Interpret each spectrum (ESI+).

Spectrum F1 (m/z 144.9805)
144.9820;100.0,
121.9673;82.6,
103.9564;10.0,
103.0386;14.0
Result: Tentative composition C2H7ClO3P+. This scan alone may not settle the call. Observed at 557 s.

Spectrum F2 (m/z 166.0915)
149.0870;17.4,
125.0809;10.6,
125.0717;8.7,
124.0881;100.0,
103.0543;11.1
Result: No confident match or formula. Observed at 516 s.

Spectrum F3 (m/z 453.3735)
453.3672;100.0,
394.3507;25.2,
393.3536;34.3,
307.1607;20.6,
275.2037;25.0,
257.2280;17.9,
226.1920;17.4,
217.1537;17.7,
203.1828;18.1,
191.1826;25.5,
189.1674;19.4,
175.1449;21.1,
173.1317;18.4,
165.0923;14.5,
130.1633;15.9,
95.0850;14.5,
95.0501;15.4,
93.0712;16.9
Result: Mass differences fit C2H4O2 to 393.3536. Small ions: 95.0850 C7H11+, 95.0501 C6H7O+. Observed at 527 s.

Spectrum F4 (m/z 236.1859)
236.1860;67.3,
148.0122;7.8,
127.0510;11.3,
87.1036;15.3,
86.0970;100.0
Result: C11H26NO4+; most likely C11H25NO4 as [M+H]+. No structure assigned. This scan alone may not settle the call. Estimated probability 0.77. Observed at 545 s.
Annotated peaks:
- 86.0970 C5H12N+
- 236.1860 C11H26NO4+ (precursor)

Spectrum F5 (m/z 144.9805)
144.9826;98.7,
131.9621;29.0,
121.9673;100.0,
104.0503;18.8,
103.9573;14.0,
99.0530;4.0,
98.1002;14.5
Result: Reads as inorganic or metal-containing ion. Estimated probability 0.80. Observed at 532 s.

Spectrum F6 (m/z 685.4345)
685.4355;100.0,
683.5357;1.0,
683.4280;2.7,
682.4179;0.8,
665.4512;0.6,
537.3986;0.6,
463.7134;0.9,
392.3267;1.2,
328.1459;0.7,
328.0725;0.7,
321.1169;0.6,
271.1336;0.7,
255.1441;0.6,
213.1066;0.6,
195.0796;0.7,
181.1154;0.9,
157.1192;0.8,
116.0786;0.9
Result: Ion formula C42H63NaO4P+; adduct and structure open. Another ion of the same compound would help confirm this. Observed at 591 s.

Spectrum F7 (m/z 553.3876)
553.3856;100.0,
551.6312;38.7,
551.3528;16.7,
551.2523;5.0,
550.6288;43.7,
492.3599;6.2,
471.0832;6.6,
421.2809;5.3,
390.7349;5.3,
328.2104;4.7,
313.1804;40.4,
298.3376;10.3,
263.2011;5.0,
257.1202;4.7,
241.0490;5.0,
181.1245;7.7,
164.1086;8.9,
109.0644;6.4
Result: Tentative composition C33H54NaO5+. This scan alone may not settle the call. Observed at 536 s.

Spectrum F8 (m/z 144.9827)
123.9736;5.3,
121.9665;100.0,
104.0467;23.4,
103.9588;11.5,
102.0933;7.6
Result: Reads as inorganic or metal-containing ion. Estimated probability 0.80. Observed at 560 s.

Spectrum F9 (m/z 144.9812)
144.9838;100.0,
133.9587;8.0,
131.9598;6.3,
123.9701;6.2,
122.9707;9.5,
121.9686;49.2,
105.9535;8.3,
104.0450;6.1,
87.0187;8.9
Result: Reads as inorganic or metal-containing ion. Estimated probability 0.80. Observed at 594 s.

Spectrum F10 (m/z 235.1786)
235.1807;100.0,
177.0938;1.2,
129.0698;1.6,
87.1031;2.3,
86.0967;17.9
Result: C14H23N2O+; most likely C14H22N2O as [M+H]+. No structure assigned. Estimated probability 0.79. Observed at 566 s.
Annotated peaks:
- 86.0967 C5H12N+
- 129.0698 C10H9+
- 235.1807 C14H23N2O+ (precursor)

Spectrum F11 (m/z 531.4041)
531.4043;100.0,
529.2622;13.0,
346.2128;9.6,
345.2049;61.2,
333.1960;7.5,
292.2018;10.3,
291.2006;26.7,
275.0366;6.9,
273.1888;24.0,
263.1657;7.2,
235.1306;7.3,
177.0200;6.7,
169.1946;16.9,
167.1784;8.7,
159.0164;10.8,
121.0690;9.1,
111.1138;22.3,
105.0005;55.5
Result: Tentative composition C30H59O5S+. Class: Carboxylic acids and derivatives. Estimated probability 0.71. Observed at 536 s.
Annotated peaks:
- 105.0005 C3H5O2S+
- 121.0690 C5H13OS+
- 167.1784 C12H23+
- 169.1946 C12H25+
- 177.0200 C6H9O4S+
- 273.1888 C15H29O2S+
- 291.2006 C15H31O3S+
- 531.4043 C30H59O5S+ (precursor)

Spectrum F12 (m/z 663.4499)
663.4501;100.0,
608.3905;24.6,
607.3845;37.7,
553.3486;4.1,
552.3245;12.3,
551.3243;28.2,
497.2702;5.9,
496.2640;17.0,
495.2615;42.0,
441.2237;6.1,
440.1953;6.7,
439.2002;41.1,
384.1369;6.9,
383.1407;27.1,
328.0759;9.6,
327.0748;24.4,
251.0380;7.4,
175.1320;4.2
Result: C42H64O4P+; most likely C42H63O4P as [M+H]+. No structure assigned. Observed at 591 s.

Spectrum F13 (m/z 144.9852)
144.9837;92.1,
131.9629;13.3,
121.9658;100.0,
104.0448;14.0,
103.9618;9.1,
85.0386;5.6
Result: Tentative composition C5H2N2NaS+. Much of the strong signal is not assigned to this ion. Observed at 574 s.

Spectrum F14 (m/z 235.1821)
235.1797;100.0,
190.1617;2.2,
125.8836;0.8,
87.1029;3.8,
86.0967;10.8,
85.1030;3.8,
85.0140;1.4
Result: Ion formula C14H23N2O+; adduct and structure open. This scan alone may not settle the call. Observed at 524 s.

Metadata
Sample origin: Homo sapiens
Instrument: maXis
Preparation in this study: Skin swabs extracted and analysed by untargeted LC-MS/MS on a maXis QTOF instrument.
Sample metadata: material: skin swab; clinical group: psoriasis
Dataset: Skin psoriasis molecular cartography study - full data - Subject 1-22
Tags: Skin, Psoriasis
